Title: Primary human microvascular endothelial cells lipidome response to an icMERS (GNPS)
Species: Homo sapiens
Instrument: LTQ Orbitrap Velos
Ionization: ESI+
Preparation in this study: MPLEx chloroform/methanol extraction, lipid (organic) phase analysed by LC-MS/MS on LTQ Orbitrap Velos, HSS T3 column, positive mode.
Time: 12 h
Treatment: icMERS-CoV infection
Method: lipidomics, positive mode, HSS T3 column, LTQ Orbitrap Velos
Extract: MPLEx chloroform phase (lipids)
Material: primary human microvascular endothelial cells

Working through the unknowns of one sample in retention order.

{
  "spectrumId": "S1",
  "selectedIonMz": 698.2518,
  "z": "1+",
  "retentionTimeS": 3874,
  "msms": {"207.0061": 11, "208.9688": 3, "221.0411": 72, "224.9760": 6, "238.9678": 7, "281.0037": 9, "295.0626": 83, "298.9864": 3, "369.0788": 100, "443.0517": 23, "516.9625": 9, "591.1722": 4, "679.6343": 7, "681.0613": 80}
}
Reads as siloxane background ion. This scan alone may not settle the call. Estimated probability 0.93.

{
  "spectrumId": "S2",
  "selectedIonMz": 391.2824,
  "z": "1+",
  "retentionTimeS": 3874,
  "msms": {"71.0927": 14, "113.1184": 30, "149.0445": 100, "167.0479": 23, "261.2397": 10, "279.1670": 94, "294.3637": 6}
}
Reads as siloxane background ion. Estimated probability 0.95.

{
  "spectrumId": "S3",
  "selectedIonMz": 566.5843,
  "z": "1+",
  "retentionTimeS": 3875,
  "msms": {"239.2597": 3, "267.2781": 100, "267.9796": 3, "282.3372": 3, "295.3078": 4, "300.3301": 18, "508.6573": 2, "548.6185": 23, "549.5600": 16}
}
Ion formula probably C37H76NO2+. This scan alone may not settle the call. Much of the strong signal is not assigned to this ion.

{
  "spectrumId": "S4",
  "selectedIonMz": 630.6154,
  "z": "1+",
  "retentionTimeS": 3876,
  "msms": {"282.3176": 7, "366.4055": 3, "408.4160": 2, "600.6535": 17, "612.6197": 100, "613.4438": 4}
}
Composition C42H80NO2+; not identified further. This scan alone may not settle the call. Much of the strong signal is not assigned to this ion.

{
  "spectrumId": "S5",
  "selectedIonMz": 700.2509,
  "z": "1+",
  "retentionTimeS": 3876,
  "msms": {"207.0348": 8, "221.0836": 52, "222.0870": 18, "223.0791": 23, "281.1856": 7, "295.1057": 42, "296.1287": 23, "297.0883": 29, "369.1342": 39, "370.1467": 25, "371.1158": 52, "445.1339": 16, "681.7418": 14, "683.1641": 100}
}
Reads as siloxane background ion. This scan alone may not settle the call. Estimated probability 0.93.

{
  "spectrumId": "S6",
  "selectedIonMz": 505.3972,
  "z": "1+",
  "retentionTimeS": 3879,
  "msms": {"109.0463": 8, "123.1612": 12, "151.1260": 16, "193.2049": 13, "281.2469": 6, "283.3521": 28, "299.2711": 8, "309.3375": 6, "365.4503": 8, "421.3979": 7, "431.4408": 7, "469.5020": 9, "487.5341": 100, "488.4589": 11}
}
Reads as siloxane background ion. This scan alone may not settle the call. Estimated probability 0.93.

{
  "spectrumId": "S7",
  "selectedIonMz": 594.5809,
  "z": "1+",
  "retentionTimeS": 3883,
  "msms": {"267.3326": 3, "295.3480": 3, "310.3448": [100, "C21H44N+"], "311.0039": 3, "323.3716": 2, "328.3673": 35, "576.6989": 3}
}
Ion formula probably C38H76NO3+. Estimated probability 0.51.

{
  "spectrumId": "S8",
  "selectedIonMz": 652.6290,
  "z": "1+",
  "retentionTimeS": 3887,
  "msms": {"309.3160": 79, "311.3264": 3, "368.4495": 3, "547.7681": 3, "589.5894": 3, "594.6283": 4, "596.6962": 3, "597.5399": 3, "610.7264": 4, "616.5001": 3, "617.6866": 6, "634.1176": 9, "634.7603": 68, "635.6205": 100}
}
Reads as inorganic or metal-containing ion. Estimated probability 0.65.

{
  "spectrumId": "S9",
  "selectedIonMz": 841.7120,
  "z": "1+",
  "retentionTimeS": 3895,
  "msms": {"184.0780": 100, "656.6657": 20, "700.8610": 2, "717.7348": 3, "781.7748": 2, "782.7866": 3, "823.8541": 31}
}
Composition C49H98N2O6P+; not identified further. Much of the strong signal is not assigned to this ion.

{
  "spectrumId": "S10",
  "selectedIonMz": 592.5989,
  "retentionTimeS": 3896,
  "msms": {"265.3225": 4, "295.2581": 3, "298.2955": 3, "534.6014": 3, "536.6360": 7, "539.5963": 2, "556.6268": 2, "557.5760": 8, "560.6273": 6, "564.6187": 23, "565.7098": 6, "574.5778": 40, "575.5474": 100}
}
Reads as inorganic or metal-containing ion. Estimated probability 0.65.

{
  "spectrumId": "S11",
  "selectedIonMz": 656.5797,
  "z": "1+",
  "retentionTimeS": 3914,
  "msms": {"262.2866": 7, "264.2900": 2, "411.3812": [16, "C26H51O3+"], "439.4147": [100, "C28H55O3+"], "440.1110": 2, "467.3814": 17, "626.6246": 2, "638.6097": 18}
}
Ion formula probably C39H78NO6+.

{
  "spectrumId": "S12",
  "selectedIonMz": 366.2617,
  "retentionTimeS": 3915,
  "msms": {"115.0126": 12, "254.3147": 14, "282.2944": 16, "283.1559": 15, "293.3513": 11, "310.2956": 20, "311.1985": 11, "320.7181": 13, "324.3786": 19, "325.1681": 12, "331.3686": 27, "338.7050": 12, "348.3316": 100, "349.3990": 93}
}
Ion formula probably C21H36NO4+. This scan alone may not settle the call.

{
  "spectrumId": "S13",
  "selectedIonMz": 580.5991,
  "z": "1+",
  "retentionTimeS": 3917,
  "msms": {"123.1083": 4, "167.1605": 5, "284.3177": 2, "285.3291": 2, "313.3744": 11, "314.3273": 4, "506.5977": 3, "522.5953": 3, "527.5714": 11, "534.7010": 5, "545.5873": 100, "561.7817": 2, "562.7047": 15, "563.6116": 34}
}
Ion formula probably C38H78NO2+. This scan alone may not settle the call. Estimated probability 0.78.

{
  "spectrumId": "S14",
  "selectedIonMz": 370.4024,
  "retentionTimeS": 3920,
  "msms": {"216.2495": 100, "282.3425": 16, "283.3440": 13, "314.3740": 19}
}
Composition C24H52NO+; not identified further. This scan alone may not settle the call.

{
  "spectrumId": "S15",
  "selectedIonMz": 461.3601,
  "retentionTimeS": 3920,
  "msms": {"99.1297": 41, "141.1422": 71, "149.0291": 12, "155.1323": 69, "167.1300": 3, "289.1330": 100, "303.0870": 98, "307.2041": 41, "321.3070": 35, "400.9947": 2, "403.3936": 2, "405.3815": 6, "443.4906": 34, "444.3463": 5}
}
Ion formula probably C29H49O4+. This scan alone may not settle the call. Much of the strong signal is not assigned to this ion.

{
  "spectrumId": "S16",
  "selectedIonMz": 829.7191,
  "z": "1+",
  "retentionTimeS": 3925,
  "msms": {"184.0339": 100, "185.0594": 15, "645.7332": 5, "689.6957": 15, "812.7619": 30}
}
Ion formula probably C48H97N2O8+. This scan alone may not settle the call.

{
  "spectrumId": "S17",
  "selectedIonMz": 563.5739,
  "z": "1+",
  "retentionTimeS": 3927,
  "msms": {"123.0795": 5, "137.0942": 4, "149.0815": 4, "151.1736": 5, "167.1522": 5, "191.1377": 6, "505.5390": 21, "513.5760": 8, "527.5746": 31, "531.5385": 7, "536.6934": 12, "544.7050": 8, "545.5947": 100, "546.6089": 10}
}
Composition C38H75O2+; not identified further. This scan alone may not settle the call.

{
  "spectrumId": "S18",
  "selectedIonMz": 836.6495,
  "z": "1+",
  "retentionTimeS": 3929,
  "msms": {"363.2872": [13, "C23H39O3+"], "389.3372": 4, "420.2841": 2, "446.3838": 5, "448.3931": [17, "C32H50N+"], "474.3974": 100, "651.6129": 8, "695.6899": 7, "818.7529": 16}
}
Ion formula probably C49H91NO7P+. This scan alone may not settle the call. Estimated probability 0.77.

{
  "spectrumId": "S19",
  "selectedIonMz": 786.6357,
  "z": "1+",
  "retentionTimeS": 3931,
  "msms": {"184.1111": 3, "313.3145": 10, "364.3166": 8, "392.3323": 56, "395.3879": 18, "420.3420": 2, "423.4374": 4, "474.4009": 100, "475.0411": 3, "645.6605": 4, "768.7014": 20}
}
Composition C45H89NO7P+; not identified further. This scan alone may not settle the call.

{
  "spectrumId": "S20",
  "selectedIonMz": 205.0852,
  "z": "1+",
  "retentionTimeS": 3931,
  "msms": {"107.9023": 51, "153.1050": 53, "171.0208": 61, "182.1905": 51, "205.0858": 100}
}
Ion formula probably C12H13O3+.

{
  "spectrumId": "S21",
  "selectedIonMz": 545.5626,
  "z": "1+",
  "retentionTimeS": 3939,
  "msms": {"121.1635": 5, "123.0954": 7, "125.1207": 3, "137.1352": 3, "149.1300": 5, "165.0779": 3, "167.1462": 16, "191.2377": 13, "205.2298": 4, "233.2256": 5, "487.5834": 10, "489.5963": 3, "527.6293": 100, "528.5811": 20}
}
Ion formula probably C38H73O+. This ion alone may not settle the call. Much of the strong signal is not assigned to this ion.

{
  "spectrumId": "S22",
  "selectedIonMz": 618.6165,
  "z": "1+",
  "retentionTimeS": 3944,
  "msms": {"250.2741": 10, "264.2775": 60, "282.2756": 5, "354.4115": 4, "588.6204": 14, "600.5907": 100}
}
Composition C41H80NO2+; not identified further. This scan alone may not settle the call. Much of the strong signal is not assigned to this ion.

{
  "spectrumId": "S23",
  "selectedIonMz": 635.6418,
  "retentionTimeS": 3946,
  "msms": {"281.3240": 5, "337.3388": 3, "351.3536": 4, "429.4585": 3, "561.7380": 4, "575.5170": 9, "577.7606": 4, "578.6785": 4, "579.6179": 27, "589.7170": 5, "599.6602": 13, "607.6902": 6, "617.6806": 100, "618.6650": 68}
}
Reads as inorganic or metal-containing ion. Estimated probability 0.65.

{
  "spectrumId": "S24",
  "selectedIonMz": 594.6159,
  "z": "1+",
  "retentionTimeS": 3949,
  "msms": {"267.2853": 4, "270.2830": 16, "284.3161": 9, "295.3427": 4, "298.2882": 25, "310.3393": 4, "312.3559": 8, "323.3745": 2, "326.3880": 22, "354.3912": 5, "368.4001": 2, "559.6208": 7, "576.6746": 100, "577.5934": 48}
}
Composition C39H80NO2+; not identified further. This scan alone may not settle the call.

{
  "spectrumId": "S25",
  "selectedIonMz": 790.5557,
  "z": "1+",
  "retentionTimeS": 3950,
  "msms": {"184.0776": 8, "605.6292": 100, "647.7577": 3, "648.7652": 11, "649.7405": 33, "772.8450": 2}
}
Ion formula probably C42H81NO10P+.

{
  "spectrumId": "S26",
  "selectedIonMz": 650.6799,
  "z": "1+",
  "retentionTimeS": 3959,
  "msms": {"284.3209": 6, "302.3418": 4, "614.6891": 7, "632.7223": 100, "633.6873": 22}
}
Reads as inorganic or metal-containing ion. Estimated probability 0.65.

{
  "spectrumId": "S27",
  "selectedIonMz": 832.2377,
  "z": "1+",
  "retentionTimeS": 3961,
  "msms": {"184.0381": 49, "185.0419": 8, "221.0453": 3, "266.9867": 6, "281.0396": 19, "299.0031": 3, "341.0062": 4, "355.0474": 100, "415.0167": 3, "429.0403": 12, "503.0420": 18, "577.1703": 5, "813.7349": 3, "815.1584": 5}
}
Reads as siloxane background ion. This scan alone may not settle the call. Estimated probability 0.93.

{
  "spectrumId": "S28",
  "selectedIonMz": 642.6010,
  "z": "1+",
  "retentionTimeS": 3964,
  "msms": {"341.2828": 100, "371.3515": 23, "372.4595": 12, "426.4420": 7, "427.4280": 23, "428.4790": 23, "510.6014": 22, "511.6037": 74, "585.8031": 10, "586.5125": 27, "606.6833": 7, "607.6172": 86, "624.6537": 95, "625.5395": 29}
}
Ion formula probably C39H80NO5+.

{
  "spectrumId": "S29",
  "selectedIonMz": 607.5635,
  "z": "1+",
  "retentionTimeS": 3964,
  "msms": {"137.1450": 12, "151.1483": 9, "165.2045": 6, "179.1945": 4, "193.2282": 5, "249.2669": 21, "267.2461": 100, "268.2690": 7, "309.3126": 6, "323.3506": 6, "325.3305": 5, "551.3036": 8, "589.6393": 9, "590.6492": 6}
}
Composition C39H75O4+; not identified further. This scan alone may not settle the call.
